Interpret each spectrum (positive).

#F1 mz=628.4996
57.0706   266 C4H9+,
71.0862   230 C5H11+,
73.0655   78 C4H9O+,
74.0970   348,
85.1018   159 C6H13+,
87.0445   63 C4H7O2+,
89.0602   999 C4H9O2+,
133.0860   417 C6H13O3+,
177.1117   92 C8H17O4+,
217.1007   45,
217.1279   43
What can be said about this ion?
Best ion formula, uncertain: C32H70NO10+. Likely class: Organooxygen compounds. (p = 0.88). Elutes at 654 s.

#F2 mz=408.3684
57.0705   256 C4H9+,
71.0861   301 C5H11+,
74.0970   181,
85.1016   184 C6H13+,
89.0602   999,
107.0709   55 C4H11O3+,
133.0860   318,
177.1132   56,
195.1222   159
Which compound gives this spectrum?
[M+NH4]+ of C22H46O5; a weak lead is 2-[2-[2-(2-tetradecoxyethoxy)ethoxy]ethoxy]ethanol, CCCCCCCCCCCCCCOCCOCCOCCOCCO or something close to it. Likely class: Organooxygen compounds. (p = 0.62). Elutes at 658 s.
Possible structures for C22H46O5 [M+NH4]+ (probability): 2-[2-[2-(2-tetradecoxyethoxy)ethoxy]ethoxy]ethanol, CCCCCCCCCCCCCCOCCOCCOCCOCCO (0.62); none of these (0.38)

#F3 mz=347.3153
56.9895   48,
57.0706   382 C4H9+,
71.0862   278 C5H11+,
74.0968   78,
76.9010   49,
83.0860   76 C6H11+,
85.1016   227 C6H13+,
89.0602   999,
133.0854   87,
151.0966   86 C6H15O4+,
159.1158   53,
237.8839   54
What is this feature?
[M+H]+ of C20H42O4; probably 2-[2-(2-tetradecoxyethoxy)ethoxy]ethanol, CCCCCCCCCCCCCCOCCOCCOCCO or a near isomer. Likely class: Organooxygen compounds. (p = 0.70). Elutes at 659 s.
Possible structures for C20H42O4 [M+H]+ (probability): 2-[2-(2-tetradecoxyethoxy)ethoxy]ethanol, CCCCCCCCCCCCCCOCCOCCOCCO (0.70); none of these (0.30)

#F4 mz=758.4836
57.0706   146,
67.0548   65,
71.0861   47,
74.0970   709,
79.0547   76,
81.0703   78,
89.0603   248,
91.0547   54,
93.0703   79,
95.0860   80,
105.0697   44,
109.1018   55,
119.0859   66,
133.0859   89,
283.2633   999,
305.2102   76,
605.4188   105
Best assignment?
Candidate ion formulas, none certain: C43H68NO10+ 0.62. The first would be C43H67NO10 as [M+H]+. Assuming C43H68NO10+: fragment formulas: 283.2633 C18H35O2+, 119.0859 C9H11+, 109.1018 C8H13+, 105.0697 C8H9+, 95.0860 C7H11+, 93.0703 C7H9+, 91.0547 C7H7+, 81.0703 C6H9+, 79.0547 C6H7+, 74.0970 C4H12N+, 71.0861 C5H11+, 67.0548 C5H7+, 57.0706 C4H9+. Elutes at 659 s.

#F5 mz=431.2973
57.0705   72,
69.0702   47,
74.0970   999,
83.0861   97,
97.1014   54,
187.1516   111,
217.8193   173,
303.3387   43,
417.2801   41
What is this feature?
Low-mass fragments fit 97.1014 C7H13+, 83.0861 C6H11+, 74.0970 C4H12N+. Elutes at 661 s.

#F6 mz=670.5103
57.0706   101 C4H9+,
74.0970   999,
89.0599   49 C4H9O2+,
217.7800   136,
283.2632   117 C18H35O2+,
517.3704   116
Best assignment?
Best ion formula, uncertain: C34H72NO11+. This scan alone may not settle the call. (p = 0.89). Elutes at 662 s.

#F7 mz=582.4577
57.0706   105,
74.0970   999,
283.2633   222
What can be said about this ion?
Candidate ion formulas, none certain: C30H64NO9+ 0.80. Assuming C30H64NO9+: fragment formulas: 283.2633 C18H35O2+, 57.0706 C4H9+. Elutes at 663 s.

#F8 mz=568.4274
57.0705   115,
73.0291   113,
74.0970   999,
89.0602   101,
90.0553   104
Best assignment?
Low-mass fragments fit 90.0553 C3H8NO2+, 89.0602 C4H9O2+, 74.0970 C4H12N+, 73.0291 C3H5O2+. Elutes at 663 s.

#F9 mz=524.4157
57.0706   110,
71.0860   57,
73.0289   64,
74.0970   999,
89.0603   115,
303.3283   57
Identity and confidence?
Candidate ion formulas, none certain: C27H58NO8+ 0.80. Assuming C27H58NO8+: main product ions: 73.0289 C3H5O2+, 71.0860 C5H11+, 57.0706 C4H9+. Elutes at 666 s.

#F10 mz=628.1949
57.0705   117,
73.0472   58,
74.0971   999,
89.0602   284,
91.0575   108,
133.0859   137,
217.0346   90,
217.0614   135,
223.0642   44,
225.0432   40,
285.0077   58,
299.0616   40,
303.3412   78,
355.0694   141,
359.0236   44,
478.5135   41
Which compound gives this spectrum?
Reads as siloxane background ion. (p = 0.95). Elutes at 669 s.

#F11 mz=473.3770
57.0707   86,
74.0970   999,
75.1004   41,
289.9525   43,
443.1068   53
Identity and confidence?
Candidate ion formulas, none certain: C26H53N2O3S+ 0.19. Low-mass fragments fit 74.0970 C4H12N+. Elutes at 670 s.

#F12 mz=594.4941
55.0549   87 C4H7+,
57.0705   135 C4H9+,
67.0548   62 C5H7+,
69.0705   235 C5H9+,
71.0862   83 C5H11+,
74.0970   149,
81.0706   99 C6H9+,
83.0861   202 C6H11+,
85.1015   57 C6H13+,
87.0443   52 C4H7O2+,
89.0602   999,
95.0859   89 C7H11+,
97.1016   201 C7H13+,
109.1016   57 C8H13+,
111.1172   115 C8H15+,
133.0861   394,
177.1119   81
Best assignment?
[M+NH4]+ of C32H64O8; a weak lead is CCCCCCCCC=CCCCCCCCCOCCOCCOCCOCCOCCOCCOCCO or something close to it. Likely class: Organooxygen compounds. (p = 0.61). Elutes at 683 s.
Possible structures for C32H64O8 [M+NH4]+ (probability): CCCCCCCCC=CCCCCCCCCOCCOCCOCCOCCOCCOCCOCCO (0.61); none of these (0.39)

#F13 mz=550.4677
55.0550   82 C4H7+,
57.0706   127 C4H9+,
67.0549   44 C5H7+,
69.0706   226 C5H9+,
71.0862   82 C5H11+,
74.0970   146,
81.0705   89 C6H9+,
83.0862   198 C6H11+,
85.1015   41 C6H13+,
89.0602   999,
95.0859   100 C7H11+,
97.1017   204 C7H13+,
109.1016   60 C8H13+,
111.1173   98 C8H15+,
133.0861   341,
177.1123   90
Annotation?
[M+NH4]+ of C30H60O7; a weak lead is CCCCCCCCC=CCCCCCCCCOCCOCCOCCOCCOCCOCCO or something close to it. Likely class: Organooxygen compounds. (p = 0.63). Elutes at 683 s.
Possible structures for C30H60O7 [M+NH4]+ (probability): CCCCCCCCC=CCCCCCCCCOCCOCCOCCOCCOCCOCCO (0.63); none of these (0.37)

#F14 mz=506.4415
55.0549   74 C4H7+,
57.0706   132 C4H9+,
69.0705   229 C5H9+,
71.0862   68 C5H11+,
74.0970   198,
81.0704   68 C6H9+,
83.0862   200 C6H11+,
85.1016   44 C6H13+,
89.0602   999,
95.0861   98 C7H11+,
97.1017   184 C7H13+,
111.1171   92 C8H15+,
133.0861   362,
177.1122   51,
239.1482   59
Which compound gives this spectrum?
[M+NH4]+ of C28H56O6; a weak lead is CCCCCCCCC=CCCCCCCCCOCCOCCOCCOCCOCCO or something close to it. Likely class: Organooxygen compounds. (p = 0.60). Elutes at 684 s.
Possible structures for C28H56O6 [M+NH4]+ (probability): CCCCCCCCC=CCCCCCCCCOCCOCCOCCOCCOCCO (0.60); none of these (0.40)

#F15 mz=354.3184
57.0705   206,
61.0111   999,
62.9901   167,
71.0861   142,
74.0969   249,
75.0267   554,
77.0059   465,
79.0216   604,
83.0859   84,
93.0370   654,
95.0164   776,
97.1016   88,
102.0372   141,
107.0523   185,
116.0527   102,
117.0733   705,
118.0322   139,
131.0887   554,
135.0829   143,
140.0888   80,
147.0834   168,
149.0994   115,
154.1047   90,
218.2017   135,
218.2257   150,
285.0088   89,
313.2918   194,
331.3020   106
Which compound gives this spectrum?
Low-mass fragments fit 97.1016 C7H13+, 83.0859 C6H11+, 74.0969 C4H12N+, 71.0861 C5H11+, 57.0705 C4H9+. Elutes at 686 s.

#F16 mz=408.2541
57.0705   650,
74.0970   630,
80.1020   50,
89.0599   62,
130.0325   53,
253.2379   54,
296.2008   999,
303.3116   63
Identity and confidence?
Low-mass fragments fit 89.0599 C4H9O2+, 74.0970 C4H12N+. Elutes at 686 s.

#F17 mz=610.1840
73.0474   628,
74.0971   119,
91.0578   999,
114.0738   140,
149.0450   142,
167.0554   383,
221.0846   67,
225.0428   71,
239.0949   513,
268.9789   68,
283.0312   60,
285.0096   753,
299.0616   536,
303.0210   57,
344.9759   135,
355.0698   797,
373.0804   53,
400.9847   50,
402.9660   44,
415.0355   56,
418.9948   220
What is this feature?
Reads as siloxane background ion. (p = 0.95). Elutes at 687 s.

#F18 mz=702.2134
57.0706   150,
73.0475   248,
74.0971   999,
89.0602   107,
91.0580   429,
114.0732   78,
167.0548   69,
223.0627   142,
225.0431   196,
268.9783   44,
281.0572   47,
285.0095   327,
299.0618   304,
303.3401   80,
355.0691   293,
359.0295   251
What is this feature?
Reads as siloxane background ion. (p = 0.95). Elutes at 689 s.

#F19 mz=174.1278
92.0373   15,
102.0920   18,
106.0656   17 C7H8N+,
111.0555   65,
118.0653   70 C8H8N+,
131.0728   25 C9H9N+•,
132.0560   24,
132.0809   223 C9H10N+,
133.0638   72,
134.0697   16,
144.0808   24 C10H10N+,
145.0888   50 C10H11N+•,
146.0968   23 C10H12N+,
158.0964   21 C11H12N+,
159.1044   83 C11H13N+•,
166.0407   14,
169.0344   18,
174.1277   999 C12H16N+ (precursor)
Annotation?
[M+H]+ of C12H15N, probably 2,2,4-Trimethyl-1,2-dihydroquinoline, CC1=CC(C)(C)Nc2ccccc21. Likely class: Quinolines and derivatives. (p = 0.84). Elutes at 689 s.
Possible structures for C12H15N [M+H]+ (probability): 2,2,4-Trimethyl-1,2-dihydroquinoline, CC1=CC(C)(C)Nc2ccccc21 (0.84); none of these (0.16)

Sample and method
Source given for the study: environmental samples
Instrument: Q Exactive HF
Preparation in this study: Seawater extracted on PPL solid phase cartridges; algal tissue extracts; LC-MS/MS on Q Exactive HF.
Extract: PPL solid phase extraction
Material: seawater dissolved organic matter
Setting: kelp forest site 1
Water position: Benthos
Project: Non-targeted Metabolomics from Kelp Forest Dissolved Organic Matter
